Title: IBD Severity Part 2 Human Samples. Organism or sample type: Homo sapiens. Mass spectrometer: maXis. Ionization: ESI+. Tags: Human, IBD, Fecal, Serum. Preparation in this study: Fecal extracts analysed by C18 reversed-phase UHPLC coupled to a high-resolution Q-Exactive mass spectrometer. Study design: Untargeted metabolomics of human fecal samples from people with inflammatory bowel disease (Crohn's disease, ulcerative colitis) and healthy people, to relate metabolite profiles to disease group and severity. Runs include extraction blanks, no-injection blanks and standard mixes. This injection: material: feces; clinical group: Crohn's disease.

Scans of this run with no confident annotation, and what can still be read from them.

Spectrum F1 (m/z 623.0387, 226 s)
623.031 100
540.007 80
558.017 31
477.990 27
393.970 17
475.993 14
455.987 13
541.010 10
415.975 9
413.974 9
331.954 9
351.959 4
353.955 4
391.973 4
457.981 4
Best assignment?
Reads as inorganic or metal-containing ion. This scan alone may not settle the call. Confidence 0.76.

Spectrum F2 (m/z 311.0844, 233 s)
156.077 100 C6H10N3O2+
108.044 63 C6H6NO+
92.049 42 C6H6N+
156.011 23 C6H6NO2S+
154.061 15 C6H8N3O2+
173.058 12
141.053 8 C7H9O3+
245.103 7 C12H13N4O2+ (H2O2S lost)
157.079 7
218.023 6 C6H8N3O4S+ (C6H7N lost)
127.050 5 C5H7N2O2+
65.039 5 C5H5+
155.068 5
311.080 5 C12H15N4O4S+ (precursor)
80.049 5 C5H6N+
109.047 4
230.080 4
93.055 4
124.050 3
99.055 3
157.049 3
125.057 3
126.066 3
110.060 3
What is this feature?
Likely Sulfadimethoxine, COc1cc(NS(=O)(=O)c2ccc(N)cc2)nc(OC)n1 (C12H14N4O4S, [M+H]+). This scan alone may not settle the call. Confidence 0.70.
Structure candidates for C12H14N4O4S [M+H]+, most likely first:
  Sulfadimethoxine, COc1cc(NS(=O)(=O)c2ccc(N)cc2)nc(OC)n1: 0.70
  Sulfadoxine, COc1ncnc(NS(=O)(=O)c2ccc(N)cc2)c1OC: 0.07
  sulphamoprine, COc1cc(OC)nc(NS(=O)(=O)c2ccc(N)cc2)n1: 0.05
  other: 0.18

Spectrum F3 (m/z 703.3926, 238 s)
204.086 100 C8H14NO5+
138.054 29 C7H8NO2+
644.012 24
186.078 23
168.065 22 C8H10NO3+
126.055 16 C6H8NO2+
205.091 8
127.061 7
222.097 6 C8H16NO6+
622.021 6
700.373 5
144.069 5
296.093 5
462.287 5
70.065 4 C4H8N+
552.209 4
Identity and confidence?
[M+H]+ of C34H58N2O11S; a weak lead is CC(=O)NC1C(OC2CCC3(C)C(C2)CC(O)C2C3CCC3(C)C(C(C)CCC(=O)NCCS(=O)(=O)O)CCC23)OC(CO)C(O)C1O or something close to it. Confidence 0.52.
Structure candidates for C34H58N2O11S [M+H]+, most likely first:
  CC(=O)NC1C(OC2CCC3(C)C(C2)CC(O)C2C3CCC3(C)C(C(C)CCC(=O)NCCS(=O)(=O)O)CCC23)OC(CO)C(O)C1O: 0.36
  CC(=O)NC1C(OC2CCC3(C)C(CCC4C3CC(O)C3(C)C(C(C)CCC(=O)NCCS(=O)(=O)O)CCC43)C2)OC(CO)C(O)C1O: 0.10
  CC(=O)NC1C(OC2CC3CC(O)CCC3(C)C3CCC4(C)C(C(C)CCC(=O)NCCS(=O)(=O)O)CCC4C23)OC(CO)C(O)C1O (in silico): 0.05
  other: 0.49

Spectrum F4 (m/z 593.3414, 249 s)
470.267 100
344.172 93 C22H22N3O+
343.165 90
345.181 61
468.249 26
591.317 23
469.255 19 C28H37O6+
346.183 18
471.264 17 C30H35N2O3+
271.145 11
466.233 8
467.234 8 C30H31N2O3+
347.189 7
180.102 6 C10H14NO2+
217.038 5
193.086 5 C11H13O3+
What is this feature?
Likely formula C33H44N4O6 ([M+H]+, ion C33H45N4O6+). Class: Tetrapyrroles and derivatives. Confidence 0.87.
Structure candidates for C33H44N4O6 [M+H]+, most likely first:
  CCC1=C(C)C(=O)NC1CC1=NC(=Cc2[nH]c(CC3NC(=O)C(CC)C3C)c(C)c2CCC(=O)O)C(CCC(=O)O)=C1C (in silico): 0.12
  CCC=C(C)C(Cc1[nH]c(C=C2N=C(CC3NC(=O)C(C)=C3CC)C(C)=C2CCC(=O)O)c(CCC(=O)O)c1C)NC=O: 0.04
  other: 0.84

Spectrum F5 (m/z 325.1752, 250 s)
109.044 100 C7H6F+ fluorobenzyl
234.071 25
247.079 25
262.101 18 C18H13FN+ (C2H9NO lost)
116.050 11
227.072 11
235.077 10
166.065 10
246.072 9
242.096 8 C15H13FNO+ (C5H9N lost)
221.065 8
261.096 6
110.049 6
140.049 5
248.084 5
263.105 4
156.079 4
222.070 4
218.059 3
241.090 3
325.174 3
215.085 3
129.068 3
238.067 3
233.073 3
240.078 3
220.070 3
123.025 3
Best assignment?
Likely Citalopram, CN(C)CCCC1(c2ccc(F)cc2)OCc2cc(C#N)ccc21 (C20H21FN2O, [M+H]+). Class: Benzene and substituted derivatives. Confidence 0.87.
Structure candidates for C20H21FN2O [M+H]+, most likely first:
  Citalopram, CN(C)CCCC1(c2ccc(F)cc2)OCc2cc(C#N)ccc21: 0.87
  other: 0.13

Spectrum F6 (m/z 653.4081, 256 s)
204.087 100 C8H14NO5+
138.055 88 C7H8NO2+
186.076 70 C8H12NO4+
168.065 51 C8H10NO3+
126.054 49 C6H8NO2+
144.066 28 C6H10NO3+
205.093 10
222.096 10 C8H16NO6+
109.027 7 C6H5O2+
414.298 7 C26H40NO3+
84.045 5 C4H6NO+
169.069 5
139.058 5
175.147 4 C13H19+
149.132 4
432.316 4
223.102 3
211.146 3
206.091 3
127.055 3
188.074 3
189.117 3
177.126 3
187.146 3
412.301 3
622.034 3
95.083 3
107.085 3
Which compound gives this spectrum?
[M+H]+ of C34H56N2O10; a weak lead is CC(=O)NC1C(OC2CCC3(C)C(C2)CC(O)C2C3CCC3(C)C(C(C)CCC(=O)NCC(=O)O)CCC23)OC(CO)C(O)C1O or something close to it. Confidence 0.50.
Structure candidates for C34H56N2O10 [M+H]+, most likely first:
  CC(=O)NC1C(OC2CC3CC(O)CCC3(C)C3CCC4(C)C(C(C)CCC(=O)NCC(=O)O)CCC4C23)OC(CO)C(O)C1O: 0.30
  CC(=O)NC1C(OC2CCC3(C)C(C2)CC(O)C2C3CCC3(C)C(C(C)CCC(=O)NCC(=O)O)CCC23)OC(CO)C(O)C1O: 0.20
  other: 0.50

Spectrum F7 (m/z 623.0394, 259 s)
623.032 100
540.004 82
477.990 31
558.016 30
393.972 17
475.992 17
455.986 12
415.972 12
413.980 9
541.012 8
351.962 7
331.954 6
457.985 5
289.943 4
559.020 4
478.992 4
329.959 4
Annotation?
Reads as inorganic or metal-containing ion. This scan alone may not settle the call. Confidence 0.71.

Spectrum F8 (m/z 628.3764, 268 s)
412.285 100 C19H42NO8+
337.253 43 C24H33O+
413.287 30
430.295 23 C26H40NO4+
319.243 13
338.257 11
431.298 7
158.081 7 C7H12NO3+
227.144 7 C16H19O+
414.293 5
320.245 5
209.132 4 C16H17+
227.180 4 C17H23+
448.304 3
213.165 3
76.039 3
554.248 3
241.198 3
199.149 2
560.263 2
466.317 2
449.310 2
Identity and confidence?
Likely formula C32H53NO11 ([M+H]+, ion C32H54NO11+). This scan alone may not settle the call. Confidence 0.78.
Structure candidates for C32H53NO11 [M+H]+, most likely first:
  CC(CCC(=O)NCC(=O)O)C1CCC2C3C(O)CC4CC(OC5OC(CO)C(O)C(O)C5O)CCC4(C)C3CC(O)C12C (in silico): 0.13
  other: 0.87

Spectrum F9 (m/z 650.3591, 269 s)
650.352 100 C32H53NNaO11+ (precursor)
554.245 15
555.251 8
412.286 3
475.338 2
556.239 2
632.339 2 C32H51NNaO10+ (H2O lost)
572.264 2
575.319 2
488.294 2 C26H43NNaO6+
430.295 2
278.188 1
369.145 1
612.199 1
633.355 1
337.121 1
277.131 1
489.308 1 C25H45O9+
588.203 1
371.158 1
348.163 1
476.347 1 C30H47NNaO2+
573.270 1
486.248 1 C25H37NNaO7+
325.111 1
537.246 1
631.787 1
413.294 1
Identity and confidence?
Likely formula C32H53NO11 ([M+Na]+, ion C32H53NNaO11+). Another ion of the same compound would help confirm this. Confidence 0.75.

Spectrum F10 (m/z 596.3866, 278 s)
138.055 100 C7H8NO2+
204.086 59 C8H14NO5+
186.074 48 C8H12NO4+
168.065 45 C8H10NO3+
126.055 35 C6H8NO2+
147.116 16 C11H15+
161.134 15
144.065 11 C6H10NO3+
205.093 10
357.279 10 C24H37O2+
109.027 9 C6H5O2+
593.303 9
431.276 9 C26H39O5+
293.141 9
98.059 8 C5H8NO+
187.078 8
145.066 7
299.137 7
593.352 7
135.115 7 C10H15+
84.043 7 C4H6NO+
582.263 7
144.046 6
121.100 6 C9H13+
490.807 6
253.134 5
284.121 5
What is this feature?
[M+H]+ of C32H53NO9; a weak lead is CC(=O)NC1C(OC2CC3C4CCC(C(C)CCC(=O)O)C4(C)CCC3C3(C)CCC(O)CC23)OC(CO)C(O)C1O or something close to it. Confidence 0.52.
Structure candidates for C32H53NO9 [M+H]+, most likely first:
  CC(=O)NC1C(OC2CC3C4CCC(C(C)CCC(=O)O)C4(C)CCC3C3(C)CCC(O)CC23)OC(CO)C(O)C1O: 0.11
  CC(=O)NC1C(OC2CCC3(C)C(C2)CC(O)C2C3CCC3(C)C(C(C)CCC(=O)O)CCC23)OC(CO)C(O)C1O: 0.08
  CC(=O)NC1C(OC2CC3CC(O)CCC3(C)C3CCC4(C)C(C(C)CCC(=O)O)CCC4C23)OC(CO)C(O)C1O: 0.05
  CC(=O)NC1C(OC2CCC3(C)C(CCC4C3CC(O)C3(C)C(C(C)CCC(=O)O)CCC43)C2)OC(CO)C(O)C1O: 0.05
  CC(=O)NC1C(OC2CCC3(C)C(C2)C(O)CC2C4CCC(C(C)CCC(=O)O)C4(C)CCC23)OC(CO)C(O)C1O: 0.04
  other: 0.67

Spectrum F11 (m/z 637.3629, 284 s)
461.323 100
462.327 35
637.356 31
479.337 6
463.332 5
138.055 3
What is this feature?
Likely formula C32H54O11 ([M+Na]+, ion C32H54NaO11+). Another ion of the same compound would help confirm this. Confidence 0.79.

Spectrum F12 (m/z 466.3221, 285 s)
412.285 100 C26H38NO3+ (3 H2O lost)
337.253 92
319.243 54
227.142 50 C16H19O+
213.164 50 C16H21+
209.133 45 C16H17+
158.081 35 C7H12NO3+
413.286 32
199.149 32 C15H19+
211.149 26 C16H19+
338.254 25
159.116 24 C12H15+
145.101 21 C11H13+
157.101 20 C12H13+
320.246 20
147.116 19 C11H15+
76.039 18 C2H6NO2+
227.180 18 C17H23+
119.086 17 C9H11+
225.163 17 C17H21+
185.133 16 C14H17+
293.228 14 C15H33O5+
107.086 14 C8H11+
183.117 13 C14H15+
430.295 13 C26H40NO4+ (2 H2O lost)
223.149 13 C17H19+
295.243 13
241.198 12
What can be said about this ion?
Likely glycocholic acid, CC(CCC(=O)NCC(=O)O)C1CCC2C3C(O)CC4CC(O)CCC4(C)C3CC(O)C12C (C26H43NO6, [M+H]+). Class: Steroids and steroid derivatives. Confidence 0.89.
Structure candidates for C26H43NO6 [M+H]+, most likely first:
  glycocholic acid, CC(CCC(=O)NCC(=O)O)C1CCC2C3C(O)CC4CC(O)CCC4(C)C3CC(O)C12C: 0.89
  other: 0.11

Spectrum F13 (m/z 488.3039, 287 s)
488.298 100 C26H43NNaO6+ (precursor)
413.270 10 C26H37O4+ (H6NNaO2 lost)
412.285 9
470.288 8 C26H41NNaO5+ (H2O lost)
337.252 6
486.253 5
414.273 4
319.242 3 C24H31+
471.291 3
227.144 2 C16H19O+
338.257 2
209.132 2 C16H17+
213.163 2 C16H21+
158.081 2 C7H12NO3+
199.148 1 C15H19+
430.297 1 C26H40NO4+ (H3NaO2 lost)
227.180 1 C17H23+
452.275 1
320.246 1
468.238 1
241.196 1 C18H25+
456.247 1
474.262 1
243.173 1
415.274 1
159.116 1 C12H15+
225.162 1
431.286 1
What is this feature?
[M+Na]+ of C26H43NO6; best candidate, uncertain: glycocholic acid, CC(CCC(=O)NCC(=O)O)C1CCC2C3C(O)CC4CC(O)CCC4(C)C3CC(O)C12C. Confidence 0.63.
Structure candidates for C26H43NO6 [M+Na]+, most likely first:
  glycocholic acid, CC(CCC(=O)NCC(=O)O)C1CCC2C3C(O)CC4CC(O)CCC4(C)C3CC(O)C12C: 0.63
  CC(CCC(=O)NCC(=O)O)C1CCC2C3(O)CCC4CC(O)CCC4(C)C3CC(O)C12C: 0.04
  other: 0.33

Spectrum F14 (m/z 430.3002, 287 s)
337.253 100 C24H33O+ (C2H7NO3 lost)
209.132 67 C16H17+
227.143 62 C16H19O+
319.241 60 C24H31+
412.284 57 C26H38NO3+ (H2O lost)
213.164 54 C16H21+
199.147 47 C15H19+
158.080 39 C7H12NO3+
159.116 36 C12H15+
183.117 34 C14H15+
185.131 31 C14H17+
171.116 30 C13H15+
211.147 30 C16H19+
157.101 29 C12H13+
145.101 27 C11H13+
227.181 26
119.086 25 C9H11+
338.256 22
147.116 21 C11H15+
133.100 20 C10H13+
107.085 20 C8H11+
225.162 19 C17H21+
187.147 18 C14H19+
105.069 18 C8H9+
173.132 18 C13H17+
295.241 17 C22H31+
76.039 17 C2H6NO2+
131.086 17 C10H11+
Which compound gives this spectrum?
[M+H-2H2O]+ of C26H43NO6; a weak lead is glycocholic acid, CC(CCC(=O)NCC(=O)O)C1CCC2C3C(O)CC4CC(O)CCC4(C)C3CC(O)C12C or something close to it. Another ion of the same compound would help confirm this. Confidence 0.54.

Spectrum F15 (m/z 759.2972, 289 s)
583.255 100
759.287 57 C39H43N4O12+ (precursor)
584.258 38
297.124 16
741.277 10 C39H41N4O11+ (H2O lost)
585.261 9
742.281 6
298.125 3
473.156 3
523.235 2
What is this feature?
Likely formula C39H42N4O12 ([M+H]+, ion C39H43N4O12+). This scan alone may not settle the call. Confidence 0.78.
